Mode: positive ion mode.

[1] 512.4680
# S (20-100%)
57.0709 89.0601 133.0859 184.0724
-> Tentative composition C31H62NO4+. A better scan would help confirm this. Confidence 0.87. It comes off at 572 s.

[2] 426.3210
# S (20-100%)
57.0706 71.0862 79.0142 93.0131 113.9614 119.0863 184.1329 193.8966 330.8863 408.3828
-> Tentative composition C24H44NO5+. A better scan would help confirm this. Confidence 0.73. It comes off at 582 s.
Candidates for C24H40O5 [M+NH4]+, with the chance of each: Muricholic acid, CC(CCC(=O)O)C1CCC2C3C(O)C(O)C4CC(O)CCC4(C)C3CCC12C: 0.21 | not listed: 0.79

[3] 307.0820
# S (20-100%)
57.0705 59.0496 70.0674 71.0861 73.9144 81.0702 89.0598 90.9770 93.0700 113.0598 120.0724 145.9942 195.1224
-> By mass alone: 93.0700 C7H9+, 89.0598 C4H9O2+, 81.0702 C6H9+, 71.0861 C5H11+, 59.0496 C3H7O+, 57.0705 C4H9+. Possible markers: 89.0598 (polyethylene glycol unit). It comes off at 592 s.

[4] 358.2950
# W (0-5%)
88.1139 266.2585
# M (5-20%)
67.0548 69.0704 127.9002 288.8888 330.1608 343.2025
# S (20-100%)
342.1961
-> By mass alone: 69.0704 C5H9+, 67.0548 C5H7+. It comes off at 605 s.

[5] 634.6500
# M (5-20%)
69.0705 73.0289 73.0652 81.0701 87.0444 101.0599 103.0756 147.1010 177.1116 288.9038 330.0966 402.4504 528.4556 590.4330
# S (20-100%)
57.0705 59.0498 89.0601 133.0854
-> By mass alone: 89.0601 C4H9O2+, 87.0444 C4H7O2+, 81.0701 C6H9+, 73.0289 C3H5O2+, 69.0705 C5H9+, 59.0498 C3H7O+, 57.0705 C4H9+. Possible markers: 89.0601 (polyethylene glycol unit). It comes off at 609 s.

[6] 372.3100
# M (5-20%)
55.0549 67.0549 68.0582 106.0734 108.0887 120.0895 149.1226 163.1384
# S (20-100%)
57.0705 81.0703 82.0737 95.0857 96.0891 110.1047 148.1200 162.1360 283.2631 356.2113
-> Tentative composition C21H42NO4+. A better scan would help confirm this. It comes off at 630 s.

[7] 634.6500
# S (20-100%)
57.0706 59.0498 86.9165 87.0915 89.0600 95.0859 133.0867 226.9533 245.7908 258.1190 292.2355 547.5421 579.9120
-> Tentative composition C42H84NO2+. Confidence 0.74. It comes off at 635 s.

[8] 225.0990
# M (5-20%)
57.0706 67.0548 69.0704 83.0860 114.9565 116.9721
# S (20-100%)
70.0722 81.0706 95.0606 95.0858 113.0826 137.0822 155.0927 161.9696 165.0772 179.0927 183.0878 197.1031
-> Mass differences fit C2H2O to 183.0878, CH2O2 to 179.0927, C2H4O2 to 165.0772. Likely formula C9H12N4O3 ([M+H]+, ion C9H13N4O3+). A better scan would help confirm this. Confidence 0.77. It comes off at 647 s.

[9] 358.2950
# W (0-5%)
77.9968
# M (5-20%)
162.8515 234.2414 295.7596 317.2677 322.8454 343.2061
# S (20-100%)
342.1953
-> Tentative composition C20H40NO4+. Another ion of the same compound would help confirm this. It comes off at 670 s.

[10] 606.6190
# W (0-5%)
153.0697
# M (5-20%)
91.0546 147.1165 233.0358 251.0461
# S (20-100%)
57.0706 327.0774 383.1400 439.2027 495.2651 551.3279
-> By mass alone: 91.0546 C7H7+, 57.0706 C4H9+. It comes off at 675 s.

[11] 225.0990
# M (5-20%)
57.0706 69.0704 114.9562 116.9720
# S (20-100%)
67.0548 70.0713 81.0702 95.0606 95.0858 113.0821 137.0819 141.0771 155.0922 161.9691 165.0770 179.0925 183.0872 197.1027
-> Mass differences fit C2H4O2 to 165.0770. Peaks explained: 179.0925 C8H11N4O+, 137.0819 C6H9N4+, 113.0821 C4H9N4+. Likely formula C9H12N4O3 ([M+H]+, ion C9H13N4O3+). Confidence 0.81. It comes off at 676 s.

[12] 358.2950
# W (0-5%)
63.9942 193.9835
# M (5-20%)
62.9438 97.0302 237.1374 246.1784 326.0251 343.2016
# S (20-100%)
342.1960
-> Tentative composition C20H40NO4+. Another ion of the same compound would help confirm this. It comes off at 701 s.

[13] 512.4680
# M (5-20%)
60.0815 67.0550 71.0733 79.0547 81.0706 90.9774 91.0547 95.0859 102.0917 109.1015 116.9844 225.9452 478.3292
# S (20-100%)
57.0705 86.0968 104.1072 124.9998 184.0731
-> By mass alone: 104.1072 C5H14NO+, 95.0859 C7H11+, 91.0547 C7H7+, 86.0968 C5H12N+, 81.0706 C6H9+, 79.0547 C6H7+, 67.0550 C5H7+, 57.0705 C4H9+. Possible markers: 104.1072 (choline). It comes off at 727 s.

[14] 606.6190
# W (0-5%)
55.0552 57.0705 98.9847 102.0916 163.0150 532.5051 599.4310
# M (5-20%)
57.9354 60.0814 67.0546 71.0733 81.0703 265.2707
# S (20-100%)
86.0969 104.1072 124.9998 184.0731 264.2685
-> By mass alone: 104.1072 C5H14NO+, 86.0969 C5H12N+, 81.0703 C6H9+, 67.0546 C5H7+, 60.0814 C3H10N+. Possible markers: 104.1072 (choline). It comes off at 727 s.

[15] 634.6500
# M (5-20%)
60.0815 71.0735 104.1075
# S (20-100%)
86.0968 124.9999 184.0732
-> Reads as inorganic or metal-containing ion. A better scan would help confirm this. Confidence 0.78. It comes off at 727 s.

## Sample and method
Organism: Papio
Instrument: Q Exactive
Preparation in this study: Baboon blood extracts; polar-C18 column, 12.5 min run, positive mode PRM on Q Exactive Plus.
Material: blood
Method: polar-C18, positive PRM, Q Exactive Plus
Dataset: Massive UTEP BB Pos PRM 04192019
Accession: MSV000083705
